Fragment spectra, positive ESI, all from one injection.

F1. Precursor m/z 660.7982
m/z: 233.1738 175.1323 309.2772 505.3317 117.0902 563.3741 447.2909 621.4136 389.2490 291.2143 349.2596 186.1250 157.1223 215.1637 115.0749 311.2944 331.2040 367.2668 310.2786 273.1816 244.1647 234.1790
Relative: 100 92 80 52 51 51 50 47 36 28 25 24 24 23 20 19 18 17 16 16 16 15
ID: By mass alone: 157.1223 C9H17O2+. Elutes at 12.5 min.

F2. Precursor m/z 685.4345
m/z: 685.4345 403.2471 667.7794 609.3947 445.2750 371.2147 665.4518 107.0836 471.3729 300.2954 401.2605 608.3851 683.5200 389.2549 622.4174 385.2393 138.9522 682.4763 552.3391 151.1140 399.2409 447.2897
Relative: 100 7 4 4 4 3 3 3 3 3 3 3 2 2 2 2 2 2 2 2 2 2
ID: Tentative composition C42H63NaO4P+. Another ion of the same compound would help confirm this. Elutes at 12.6 min.

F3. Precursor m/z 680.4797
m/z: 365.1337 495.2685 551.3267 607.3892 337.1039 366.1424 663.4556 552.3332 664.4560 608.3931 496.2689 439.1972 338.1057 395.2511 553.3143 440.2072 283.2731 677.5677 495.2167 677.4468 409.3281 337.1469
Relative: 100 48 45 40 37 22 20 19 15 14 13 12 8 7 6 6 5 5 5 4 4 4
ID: Tentative composition C42H67NO4P+. This scan alone may not settle the call. Elutes at 12.6 min.

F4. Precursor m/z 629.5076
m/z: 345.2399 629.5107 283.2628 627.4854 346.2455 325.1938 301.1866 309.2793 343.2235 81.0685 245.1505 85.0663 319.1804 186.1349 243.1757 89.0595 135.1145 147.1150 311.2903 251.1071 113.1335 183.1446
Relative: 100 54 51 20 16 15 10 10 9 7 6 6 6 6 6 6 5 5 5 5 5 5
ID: By mass alone: 89.0595 C4H9O2+. Ranked ion formulas (unconfirmed): C35H69N2O7+, score 0.31. Elutes at 12.6 min.

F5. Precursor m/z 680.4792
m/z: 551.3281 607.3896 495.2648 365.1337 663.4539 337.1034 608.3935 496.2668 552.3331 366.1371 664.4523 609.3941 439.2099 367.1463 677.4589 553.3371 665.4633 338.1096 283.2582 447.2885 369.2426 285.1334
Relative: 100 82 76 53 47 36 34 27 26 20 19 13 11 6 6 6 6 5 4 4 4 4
ann: [C34H48O4P+] [C38H56O4P+ (loss of C4H11N)] [C30H40O4P+] - [C42H64O4P+ (loss of NH3)] - - - - - - - - - - - - - - - - -
ID: Likely Tris(2,4-di-tert-butylphenyl)phosphate, CC(C)(C)c1ccc(OP(=O)(Oc2ccc(C(C)(C)C)cc2C(C)(C)C)Oc2ccc(C(C)(C)C)cc2C(C)(C)C)c(C(C)(C)C)c1 (C42H63O4P, [M+NH4]+). Class: Organic phosphoric acids and derivatives. This scan alone may not settle the call. Confidence 0.75. Elutes at 12.6 min.
Structure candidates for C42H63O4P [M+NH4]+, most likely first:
- 75% Tris(2,4-di-tert-butylphenyl)phosphate, CC(C)(C)c1ccc(OP(=O)(Oc2ccc(C(C)(C)C)cc2C(C)(C)C)Oc2ccc(C(C)(C)C)cc2C(C)(C)C)c(C(C)(C)C)c1
- 25% something else

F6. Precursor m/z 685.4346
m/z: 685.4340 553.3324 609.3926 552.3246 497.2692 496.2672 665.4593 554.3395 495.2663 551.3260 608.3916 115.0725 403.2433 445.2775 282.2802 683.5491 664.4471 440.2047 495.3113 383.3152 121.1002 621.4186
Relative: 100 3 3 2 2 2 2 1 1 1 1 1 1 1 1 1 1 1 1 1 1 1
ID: Tentative composition C42H63NaO4P+. Another ion of the same compound would help confirm this. Elutes at 12.6 min.

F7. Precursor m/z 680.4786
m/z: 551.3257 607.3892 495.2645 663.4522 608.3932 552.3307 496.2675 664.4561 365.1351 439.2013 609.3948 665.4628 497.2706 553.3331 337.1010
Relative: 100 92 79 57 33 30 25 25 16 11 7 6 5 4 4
ann: [C34H48O4P+] [C38H56O4P+ (loss of C4H11N)] [C30H40O4P+] [C42H64O4P+ (loss of NH3)] - - - - - [C26H32O4P+] - - - - -
ID: Likely Tris(2,4-di-tert-butylphenyl)phosphate, CC(C)(C)c1ccc(OP(=O)(Oc2ccc(C(C)(C)C)cc2C(C)(C)C)Oc2ccc(C(C)(C)C)cc2C(C)(C)C)c(C(C)(C)C)c1 (C42H63O4P, [M+NH4]+). Class: Organic phosphoric acids and derivatives. Confidence 0.80. Elutes at 12.6 min.
Structure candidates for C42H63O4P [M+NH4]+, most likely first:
- 80% Tris(2,4-di-tert-butylphenyl)phosphate, CC(C)(C)c1ccc(OP(=O)(Oc2ccc(C(C)(C)C)cc2C(C)(C)C)Oc2ccc(C(C)(C)C)cc2C(C)(C)C)c(C(C)(C)C)c1
- 20% something else

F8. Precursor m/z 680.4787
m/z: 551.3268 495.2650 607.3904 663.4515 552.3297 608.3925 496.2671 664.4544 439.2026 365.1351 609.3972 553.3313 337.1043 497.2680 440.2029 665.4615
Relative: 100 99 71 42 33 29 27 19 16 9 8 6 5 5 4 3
ann: [C34H48O4P+] [C30H40O4P+] [C38H56O4P+ (loss of C4H11N)] [C42H64O4P+ (loss of NH3)] - - - - [C26H32O4P+] - - - - - - -
ID: Likely Tris(2,4-di-tert-butylphenyl)phosphate, CC(C)(C)c1ccc(OP(=O)(Oc2ccc(C(C)(C)C)cc2C(C)(C)C)Oc2ccc(C(C)(C)C)cc2C(C)(C)C)c(C(C)(C)C)c1 (C42H63O4P, [M+NH4]+). Class: Organic phosphoric acids and derivatives. Confidence 0.80. Elutes at 12.7 min.
Structure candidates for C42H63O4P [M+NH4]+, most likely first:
- 80% Tris(2,4-di-tert-butylphenyl)phosphate, CC(C)(C)c1ccc(OP(=O)(Oc2ccc(C(C)(C)C)cc2C(C)(C)C)Oc2ccc(C(C)(C)C)cc2C(C)(C)C)c(C(C)(C)C)c1
- 20% something else

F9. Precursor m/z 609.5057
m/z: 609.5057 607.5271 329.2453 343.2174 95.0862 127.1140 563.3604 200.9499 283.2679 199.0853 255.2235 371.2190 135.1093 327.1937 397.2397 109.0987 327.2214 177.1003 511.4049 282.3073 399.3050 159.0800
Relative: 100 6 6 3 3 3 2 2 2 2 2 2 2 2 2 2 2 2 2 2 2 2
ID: Tentative composition C37H69O6+. This scan alone may not settle the call. Elutes at 12.8 min.

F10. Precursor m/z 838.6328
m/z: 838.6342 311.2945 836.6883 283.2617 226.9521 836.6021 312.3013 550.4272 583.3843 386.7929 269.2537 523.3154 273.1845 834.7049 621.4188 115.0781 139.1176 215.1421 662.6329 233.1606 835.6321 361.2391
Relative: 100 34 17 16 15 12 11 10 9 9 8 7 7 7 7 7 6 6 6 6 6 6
ann: [C46H89NNaO10+ precursor] [C20H39O2+] - [C18H35O2+] - - - [C29H60NO8+] - - - - [C18H25O2+] - - - - [C15H19O+] - - - [C25H31NO+•]
ID: Probably HexCer 40:1;O4, C46H89NO10, as [M+Na]+. Another ion of the same compound would help confirm this. Confidence 0.85. Elutes at 12.8 min.

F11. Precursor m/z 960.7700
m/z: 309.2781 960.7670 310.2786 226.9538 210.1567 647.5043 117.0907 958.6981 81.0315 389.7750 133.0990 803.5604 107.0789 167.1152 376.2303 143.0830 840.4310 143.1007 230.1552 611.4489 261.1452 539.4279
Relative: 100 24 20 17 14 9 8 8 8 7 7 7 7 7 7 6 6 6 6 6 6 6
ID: By mass alone: 117.0907 C6H13O2+. Elutes at 12.8 min.

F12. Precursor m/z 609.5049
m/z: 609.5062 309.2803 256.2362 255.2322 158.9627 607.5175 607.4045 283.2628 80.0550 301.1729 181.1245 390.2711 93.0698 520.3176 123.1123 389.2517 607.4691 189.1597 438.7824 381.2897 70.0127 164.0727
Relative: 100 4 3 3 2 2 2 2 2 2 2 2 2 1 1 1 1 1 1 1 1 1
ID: Tentative composition C37H69O6+. This scan alone may not settle the call. Elutes at 12.8 min.

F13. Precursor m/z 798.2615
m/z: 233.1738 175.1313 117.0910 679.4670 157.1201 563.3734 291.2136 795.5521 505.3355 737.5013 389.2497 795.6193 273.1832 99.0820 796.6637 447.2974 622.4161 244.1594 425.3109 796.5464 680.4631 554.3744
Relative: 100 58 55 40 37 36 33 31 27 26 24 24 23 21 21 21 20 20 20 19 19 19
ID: By mass alone: 117.0910 C6H13O2+. Elutes at 12.8 min.

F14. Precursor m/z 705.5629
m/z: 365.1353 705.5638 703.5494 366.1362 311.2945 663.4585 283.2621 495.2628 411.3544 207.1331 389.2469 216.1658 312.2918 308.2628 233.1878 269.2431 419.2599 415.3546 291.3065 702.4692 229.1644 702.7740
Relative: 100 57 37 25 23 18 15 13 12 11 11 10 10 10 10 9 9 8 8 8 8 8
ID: No confident match or formula. Elutes at 12.8 min.

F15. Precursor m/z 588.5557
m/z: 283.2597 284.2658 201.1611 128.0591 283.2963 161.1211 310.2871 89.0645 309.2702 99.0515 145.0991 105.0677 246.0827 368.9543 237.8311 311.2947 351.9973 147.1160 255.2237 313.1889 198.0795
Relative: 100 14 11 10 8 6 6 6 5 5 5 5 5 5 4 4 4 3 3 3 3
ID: Tentative composition C35H74NO5+. This scan alone may not settle the call. Some main peaks are unassigned, so the spectrum may be mixed. Elutes at 12.9 min.

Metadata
Species: Homo sapiens
Instrument: maXis
Study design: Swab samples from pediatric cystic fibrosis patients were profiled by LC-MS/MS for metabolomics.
Method: maXis LC-MS/MS
Clinical group: pediatric cystic fibrosis
Project: Pediatric CF samples
